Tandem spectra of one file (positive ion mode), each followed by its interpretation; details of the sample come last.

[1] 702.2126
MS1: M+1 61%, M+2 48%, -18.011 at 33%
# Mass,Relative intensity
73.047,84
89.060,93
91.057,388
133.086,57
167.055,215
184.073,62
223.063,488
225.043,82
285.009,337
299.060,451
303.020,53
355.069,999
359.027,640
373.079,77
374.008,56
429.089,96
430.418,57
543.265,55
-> Reads as siloxane background ion. tR 10.3 min. CE 27.5.

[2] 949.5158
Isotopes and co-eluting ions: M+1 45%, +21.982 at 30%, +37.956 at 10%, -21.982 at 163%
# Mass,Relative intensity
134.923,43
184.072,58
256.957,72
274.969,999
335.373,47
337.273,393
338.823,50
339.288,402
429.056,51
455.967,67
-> Best ion formula, uncertain: C45H84NaO15P2+. Another ion of the same compound would help confirm this. tR 10.5 min. CE 27.5.

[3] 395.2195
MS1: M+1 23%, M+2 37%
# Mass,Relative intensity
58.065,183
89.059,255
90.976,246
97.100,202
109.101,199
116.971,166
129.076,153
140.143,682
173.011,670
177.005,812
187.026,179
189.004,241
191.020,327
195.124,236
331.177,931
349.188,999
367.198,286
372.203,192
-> Small ions: 140.143 C9H18N+, 109.101 C8H13+, 89.059 C4H9O2+, 58.065 C3H8N+. tR 10.2 min. CE 27.5.

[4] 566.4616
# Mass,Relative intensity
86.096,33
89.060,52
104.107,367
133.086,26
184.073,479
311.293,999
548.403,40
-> Small ions: 104.107 C5H14NO+, 89.060 C4H9O2+. The spectrum may be mixed. tR 10.2 min. CE 27.5.

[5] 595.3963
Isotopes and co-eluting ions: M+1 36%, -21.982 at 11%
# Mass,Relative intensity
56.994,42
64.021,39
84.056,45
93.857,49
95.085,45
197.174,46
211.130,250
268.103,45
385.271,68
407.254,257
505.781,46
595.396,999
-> Small ions: 95.085 C7H11+, 84.056 C3H6N3+. tR 10.4 min. CE 27.5.

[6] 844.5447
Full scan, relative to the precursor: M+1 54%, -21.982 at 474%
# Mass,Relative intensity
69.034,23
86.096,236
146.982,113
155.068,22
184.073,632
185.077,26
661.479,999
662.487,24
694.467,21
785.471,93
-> Likely the lipid PC 38:6;O (C46H80NO9P, [M+Na]+). Another ion of the same compound would help confirm this. tR 10.5 min. CE 27.5.

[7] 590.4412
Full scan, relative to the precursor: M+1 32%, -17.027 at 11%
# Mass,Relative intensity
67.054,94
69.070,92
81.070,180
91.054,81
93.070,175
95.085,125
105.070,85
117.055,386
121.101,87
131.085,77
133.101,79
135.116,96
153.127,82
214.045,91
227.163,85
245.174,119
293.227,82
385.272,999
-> Small ions: 135.116 C10H15+, 121.101 C9H13+, 117.055 C5H9O3+, 95.085 C7H11+, 93.070 C7H9+, 81.070 C6H9+, 69.070 C5H9+, 67.054 C5H7+. Formula candidates: C35H60NO6+ 0.73. Top candidate: [M+NH4]+ of C35H56O6. tR 10.3 min. CE 27.5.

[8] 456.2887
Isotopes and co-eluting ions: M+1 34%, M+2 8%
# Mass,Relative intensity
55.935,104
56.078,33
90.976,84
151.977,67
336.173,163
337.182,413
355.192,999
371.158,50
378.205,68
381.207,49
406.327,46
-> Formula candidates: C31H38NO2+ 0.56. Top candidate: [M+H]+ of C31H37NO2. tR 10.4 min. CE 27.5.

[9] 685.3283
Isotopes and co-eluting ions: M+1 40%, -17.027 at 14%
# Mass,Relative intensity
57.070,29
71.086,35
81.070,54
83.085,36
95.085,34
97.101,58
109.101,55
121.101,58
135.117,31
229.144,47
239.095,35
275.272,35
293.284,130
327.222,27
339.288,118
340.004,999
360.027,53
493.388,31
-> Small ions: 121.101 C9H13+, 109.101 C8H13+, 97.101 C7H13+, 81.070 C6H9+. tR 10.2 min. CE 27.5.

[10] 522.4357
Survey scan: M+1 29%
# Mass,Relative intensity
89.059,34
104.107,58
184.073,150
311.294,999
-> Composition C28H60NO7+; not identified further. A better scan would help confirm this. Much of the strong signal is not assigned to this ion. tR 10.3 min. CE 27.5.

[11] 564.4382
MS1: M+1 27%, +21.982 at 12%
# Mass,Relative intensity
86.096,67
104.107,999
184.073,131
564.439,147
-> Assigned ions: 104.107 C5H14NO+, 86.096 C5H12N+. Likely formula C30H62NO6P ([M+H]+, ion C30H63NO6P+). tR 10.2 min. CE 27.5.

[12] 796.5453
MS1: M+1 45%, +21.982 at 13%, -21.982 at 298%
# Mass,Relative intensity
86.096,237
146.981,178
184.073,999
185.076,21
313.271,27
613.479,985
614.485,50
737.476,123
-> Likely formula C44H78NO9P ([M+H]+, ion C44H79NO9P+). A better scan would help confirm this. tR 10.4 min. CE 27.5.

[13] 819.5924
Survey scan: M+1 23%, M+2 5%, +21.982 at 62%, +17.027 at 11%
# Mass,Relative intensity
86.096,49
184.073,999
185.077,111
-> Likely the lipid PC 36:2;O2 (C44H84NO10P, [M+H]+). What was isolated is the M+1 isotope of that ion. tR 10.4 min. CE 27.5.

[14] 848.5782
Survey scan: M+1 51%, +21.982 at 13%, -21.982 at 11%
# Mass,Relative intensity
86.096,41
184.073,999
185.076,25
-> Best ion formula, uncertain: C48H83NO9P+. Likely class: Glycerophospholipids. tR 10.3 min. CE 27.5.

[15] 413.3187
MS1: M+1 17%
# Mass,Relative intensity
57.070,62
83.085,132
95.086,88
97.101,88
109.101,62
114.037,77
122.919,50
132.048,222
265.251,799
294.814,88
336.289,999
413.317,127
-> Small ions: 109.101 C8H13+, 97.101 C7H13+, 95.086 C7H11+, 83.085 C6H11+, 57.070 C4H9+. Formula candidates: C23H45N2O2S+ 0.36. tR 10.2 min. CE 27.5.

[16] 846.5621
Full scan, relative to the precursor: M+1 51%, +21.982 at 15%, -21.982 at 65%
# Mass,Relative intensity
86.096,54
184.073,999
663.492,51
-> Likely the lipid PC 40:8;O (C48H80NO9P, [M+H]+). tR 10.5 min. CE 27.5.

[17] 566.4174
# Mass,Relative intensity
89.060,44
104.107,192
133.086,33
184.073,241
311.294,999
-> Peaks explained: 311.294 C20H39O2+, 104.107 C5H14NO+. Tentatively the lipid LPC 21:0 (C29H60NO7P, [M+H]+). The spectrum may be mixed. tR 10.2 min. CE 27.5.

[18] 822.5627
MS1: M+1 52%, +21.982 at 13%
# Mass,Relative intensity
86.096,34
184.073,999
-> Likely the lipid PC 38:6;O (C46H80NO9P, [M+H]+). tR 10.2 min. CE 27.5.

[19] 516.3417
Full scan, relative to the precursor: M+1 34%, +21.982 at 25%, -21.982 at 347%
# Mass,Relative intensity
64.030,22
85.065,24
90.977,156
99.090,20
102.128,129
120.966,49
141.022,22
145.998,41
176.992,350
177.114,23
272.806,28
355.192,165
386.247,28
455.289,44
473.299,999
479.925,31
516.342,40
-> Likely the lipid LPE O-20:1 (C25H52NO6P, [M+Na]+). tR 10.4 min. CE 27.5.

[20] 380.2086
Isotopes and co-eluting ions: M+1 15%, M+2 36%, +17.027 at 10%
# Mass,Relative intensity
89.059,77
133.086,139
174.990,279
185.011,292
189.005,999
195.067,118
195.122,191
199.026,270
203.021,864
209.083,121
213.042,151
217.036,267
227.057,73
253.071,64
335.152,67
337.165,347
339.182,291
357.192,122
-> Reads as metal adduct ion. tR 10.4 min. CE 27.5.

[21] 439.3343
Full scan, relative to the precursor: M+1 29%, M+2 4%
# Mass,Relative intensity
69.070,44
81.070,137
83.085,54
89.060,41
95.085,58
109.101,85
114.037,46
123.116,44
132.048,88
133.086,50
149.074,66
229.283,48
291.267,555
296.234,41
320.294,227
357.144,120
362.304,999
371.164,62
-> Small ions: 133.086 C6H13O3+, 109.101 C8H13+, 95.085 C7H11+, 83.085 C6H11+, 81.070 C6H9+. Formula candidates: C25H47N2O2S+ 0.17. tR 10.2 min. CE 27.5.

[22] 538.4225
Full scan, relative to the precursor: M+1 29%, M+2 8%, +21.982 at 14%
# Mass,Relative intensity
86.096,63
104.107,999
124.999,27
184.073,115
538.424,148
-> Likely formula C28H60NO6P ([M+H]+, ion C28H61NO6P+). tR 10.2 min. CE 27.5.

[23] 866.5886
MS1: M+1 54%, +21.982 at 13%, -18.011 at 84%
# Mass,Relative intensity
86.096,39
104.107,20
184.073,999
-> Tentatively the lipid PC 40:6;O2 (C48H84NO10P, [M+H]+). tR 10.3 min. CE 27.5.

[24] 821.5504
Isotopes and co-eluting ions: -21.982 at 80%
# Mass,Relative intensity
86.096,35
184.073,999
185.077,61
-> Likely the lipid PC 38:7;O (C46H78NO9P, [M+H]+). What was isolated is the M+1 isotope of that ion. tR 10.2 min. CE 27.5.

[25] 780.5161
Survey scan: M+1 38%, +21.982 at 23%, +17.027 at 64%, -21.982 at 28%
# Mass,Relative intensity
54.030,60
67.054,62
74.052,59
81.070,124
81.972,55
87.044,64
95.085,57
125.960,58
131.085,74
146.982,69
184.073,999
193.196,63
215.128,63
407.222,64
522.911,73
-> Likely the lipid PS O-37:6 (C43H74NO9P, [M+H]+). tR 10.2 min. CE 27.5.

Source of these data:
Acquired on: Thermo Q Exactive Orbitrap
Sample: method: positive mode; run type: pooled QC; sample source: Heart; material: Heart; chromatography: Reversed phase; Imtakt Cadenza CD-C18 (150 x 2.1mm, 3um)
Data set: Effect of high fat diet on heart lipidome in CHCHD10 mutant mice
